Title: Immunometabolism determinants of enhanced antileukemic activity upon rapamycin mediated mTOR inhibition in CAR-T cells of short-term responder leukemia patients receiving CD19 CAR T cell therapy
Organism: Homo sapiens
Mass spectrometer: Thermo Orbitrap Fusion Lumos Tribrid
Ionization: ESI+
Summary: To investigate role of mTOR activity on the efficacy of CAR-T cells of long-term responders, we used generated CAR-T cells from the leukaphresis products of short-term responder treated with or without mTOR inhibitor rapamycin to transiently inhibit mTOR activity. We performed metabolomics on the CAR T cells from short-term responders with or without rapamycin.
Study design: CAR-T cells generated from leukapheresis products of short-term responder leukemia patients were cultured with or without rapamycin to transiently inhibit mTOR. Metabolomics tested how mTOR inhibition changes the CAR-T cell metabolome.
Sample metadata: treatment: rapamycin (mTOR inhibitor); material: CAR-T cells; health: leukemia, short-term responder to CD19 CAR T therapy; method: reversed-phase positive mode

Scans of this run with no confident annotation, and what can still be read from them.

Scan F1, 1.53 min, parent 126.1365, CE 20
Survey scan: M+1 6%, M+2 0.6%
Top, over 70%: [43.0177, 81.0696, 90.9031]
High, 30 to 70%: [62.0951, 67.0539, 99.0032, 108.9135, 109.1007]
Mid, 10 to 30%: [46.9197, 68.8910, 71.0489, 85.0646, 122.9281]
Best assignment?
Unassigned.

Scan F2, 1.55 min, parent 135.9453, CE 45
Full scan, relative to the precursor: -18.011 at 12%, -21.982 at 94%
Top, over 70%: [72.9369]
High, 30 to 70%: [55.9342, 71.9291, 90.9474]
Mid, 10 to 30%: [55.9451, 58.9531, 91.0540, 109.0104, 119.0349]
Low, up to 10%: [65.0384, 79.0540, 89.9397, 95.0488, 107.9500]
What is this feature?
Reads as inorganic or metal-containing ion.

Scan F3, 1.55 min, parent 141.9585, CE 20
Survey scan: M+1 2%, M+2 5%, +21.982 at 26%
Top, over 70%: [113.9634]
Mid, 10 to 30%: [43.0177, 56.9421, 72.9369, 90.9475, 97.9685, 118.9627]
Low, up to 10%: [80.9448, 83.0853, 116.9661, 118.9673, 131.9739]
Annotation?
Reads as inorganic or metal-containing ion.

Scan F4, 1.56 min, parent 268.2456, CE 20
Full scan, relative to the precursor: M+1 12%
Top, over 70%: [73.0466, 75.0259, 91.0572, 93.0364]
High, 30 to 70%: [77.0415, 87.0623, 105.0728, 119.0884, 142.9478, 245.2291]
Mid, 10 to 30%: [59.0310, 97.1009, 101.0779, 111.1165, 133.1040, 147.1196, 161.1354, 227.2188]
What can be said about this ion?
No annotation.

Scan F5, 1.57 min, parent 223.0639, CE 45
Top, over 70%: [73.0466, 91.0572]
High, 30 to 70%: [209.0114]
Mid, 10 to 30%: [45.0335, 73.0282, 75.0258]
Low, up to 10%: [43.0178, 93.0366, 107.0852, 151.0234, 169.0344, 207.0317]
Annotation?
Reads as metal adduct ion.

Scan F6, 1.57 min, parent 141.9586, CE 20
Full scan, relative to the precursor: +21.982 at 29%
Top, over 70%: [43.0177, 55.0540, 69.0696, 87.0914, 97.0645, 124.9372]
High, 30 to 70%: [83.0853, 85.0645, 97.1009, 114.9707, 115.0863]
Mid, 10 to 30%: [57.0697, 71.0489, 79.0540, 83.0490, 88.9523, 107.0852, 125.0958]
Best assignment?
Reads as inorganic or metal-containing ion. A better scan would help confirm this.

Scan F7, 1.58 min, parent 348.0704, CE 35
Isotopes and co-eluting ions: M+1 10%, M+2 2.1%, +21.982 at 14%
Top, over 70%: [136.0615 [C5H6N5+ protonated adenine]]
Low, up to 10%: [97.0282 [C5H5O2+]]
Which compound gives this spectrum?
[M+H]+ of C10H14N5O7P, probably adenosine 5'-monophosphate, Nc1ncnc2c1ncn2C1OC(COP(=O)(O)O)C(O)C1O. Likely class: Purine nucleotides.
Ranked candidates for C10H14N5O7P [M+H]+: 0.79 adenosine 5'-monophosphate, Nc1ncnc2c1ncn2C1OC(COP(=O)(O)O)C(O)C1O; 0.05 2'-Adenylic acid, Nc1ncnc2c1ncn2C1OC(CO)C(O)C1OP(=O)(O)O; 0.04 3'-AMP, Nc1ncnc2c1ncn2C1OC(CO)C(OP(=O)(O)O)C1O; 0.03 7-(5-O-phosphono-ribofuranosyl)-7H-purin-2-amine, N=c1nc2ncn(C3OC(COP(=O)(O)O)C(O)C3O)c2c[nH]1; 0.09 not listed

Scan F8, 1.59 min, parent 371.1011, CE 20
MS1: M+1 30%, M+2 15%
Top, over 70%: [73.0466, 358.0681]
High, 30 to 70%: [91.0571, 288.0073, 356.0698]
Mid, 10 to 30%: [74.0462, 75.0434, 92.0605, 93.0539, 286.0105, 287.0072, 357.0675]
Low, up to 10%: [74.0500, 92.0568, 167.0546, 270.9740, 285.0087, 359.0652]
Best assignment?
Reads as metal adduct ion.

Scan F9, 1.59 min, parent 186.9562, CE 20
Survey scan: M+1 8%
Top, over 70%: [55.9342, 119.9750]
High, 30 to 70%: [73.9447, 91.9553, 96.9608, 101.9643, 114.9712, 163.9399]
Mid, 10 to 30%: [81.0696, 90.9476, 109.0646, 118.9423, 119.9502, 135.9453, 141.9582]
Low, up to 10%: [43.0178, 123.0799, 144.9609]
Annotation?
Reads as inorganic or metal-containing ion.

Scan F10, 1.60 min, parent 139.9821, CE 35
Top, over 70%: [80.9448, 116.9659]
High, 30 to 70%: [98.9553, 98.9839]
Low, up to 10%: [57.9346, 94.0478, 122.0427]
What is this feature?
Reads as inorganic or metal-containing ion.

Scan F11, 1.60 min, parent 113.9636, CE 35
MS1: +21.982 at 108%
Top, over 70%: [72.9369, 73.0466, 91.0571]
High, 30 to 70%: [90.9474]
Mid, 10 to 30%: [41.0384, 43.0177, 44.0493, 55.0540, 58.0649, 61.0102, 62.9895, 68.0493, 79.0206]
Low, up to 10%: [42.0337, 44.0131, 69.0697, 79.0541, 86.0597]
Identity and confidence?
Unknown.

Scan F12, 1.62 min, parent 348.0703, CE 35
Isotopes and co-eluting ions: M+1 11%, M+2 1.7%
Top, over 70%: [136.0615 [C5H6N5+], 137.0648]
Mid, 10 to 30%: [137.0586]
Low, up to 10%: [97.0281 [C5H5O2+], 98.0315]
Identity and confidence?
Likely adenosine 5'-monophosphate, Nc1ncnc2c1ncn2C1OC(COP(=O)(O)O)C(O)C1O or a close isomer (C10H14N5O7P, [M+H]+).
Ranked candidates for C10H14N5O7P [M+H]+: 0.27 adenosine 5'-monophosphate, Nc1ncnc2c1ncn2C1OC(COP(=O)(O)O)C(O)C1O; 0.08 2'-Adenylic acid, Nc1ncnc2c1ncn2C1OC(CO)C(O)C1OP(=O)(O)O; 0.04 3'-AMP, Nc1ncnc2c1ncn2C1OC(CO)C(OP(=O)(O)O)C1O; 0.03 Alpha-adenosine monophosphate, Nc1ncnc2ncn(C3OC(COP(=O)(O)O)C(O)C3O)c12; 0.03 7-(5-O-phosphono-ribofuranosyl)-7H-purin-2-amine, N=c1nc2ncn(C3OC(COP(=O)(O)O)C(O)C3O)c2c[nH]1; 0.55 not listed

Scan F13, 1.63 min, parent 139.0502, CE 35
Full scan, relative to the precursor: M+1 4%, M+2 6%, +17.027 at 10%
Top, over 70%: [84.9595]
High, 30 to 70%: [93.0445 [C5H5N2+ loss of CH2O2], 121.0394 [C6H5N2O+ loss of H2O]]
Mid, 10 to 30%: [43.0177 [C2H3O+ loss of C4H4N2O], 56.9646, 79.9486, 95.0601 [C5H7N2+ loss of CO2], 115.9697, 139.0499 [C6H7N2O2+ precursor]]
Low, up to 10%: [41.0384 [C3H5+ loss of C3H2N2O2], 55.0540 [C4H7+ loss of C2N2O2], 80.9448, 83.0489 [C5H7O+ loss of CN2O], 93.0696, 97.0646, 97.9592, 102.9700, 116.9659]
Identity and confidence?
Ion formula C6H7N2O2+; adduct and structure open.

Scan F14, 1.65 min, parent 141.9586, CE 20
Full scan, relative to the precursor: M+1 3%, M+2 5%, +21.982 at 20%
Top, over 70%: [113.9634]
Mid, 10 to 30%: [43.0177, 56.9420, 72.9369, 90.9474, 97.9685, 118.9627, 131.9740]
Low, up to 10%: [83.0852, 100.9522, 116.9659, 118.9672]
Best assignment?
Probably not a sample metabolite as such: iron adduct ion, FeC3H4NO2+.

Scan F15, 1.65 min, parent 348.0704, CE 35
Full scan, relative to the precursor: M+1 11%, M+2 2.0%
Top, over 70%: [136.0615 [C5H6N5+ protonated adenine]]
Mid, 10 to 30%: [137.0648]
Low, up to 10%: [97.0286 [C5H5O2+], 137.0590, 138.0620, 138.0681]
What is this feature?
[M+H]+ of C10H14N5O7P, probably adenosine 5'-monophosphate, Nc1ncnc2c1ncn2C1OC(COP(=O)(O)O)C(O)C1O. Likely class: Purine nucleotides.
Ranked candidates for C10H14N5O7P [M+H]+: 0.76 adenosine 5'-monophosphate, Nc1ncnc2c1ncn2C1OC(COP(=O)(O)O)C(O)C1O; 0.05 2'-Adenylic acid, Nc1ncnc2c1ncn2C1OC(CO)C(O)C1OP(=O)(O)O; 0.04 3'-AMP, Nc1ncnc2c1ncn2C1OC(CO)C(OP(=O)(O)O)C1O; 0.03 7-(5-O-phosphono-ribofuranosyl)-7H-purin-2-amine, N=c1nc2ncn(C3OC(COP(=O)(O)O)C(O)C3O)c2c[nH]1; 0.12 not listed
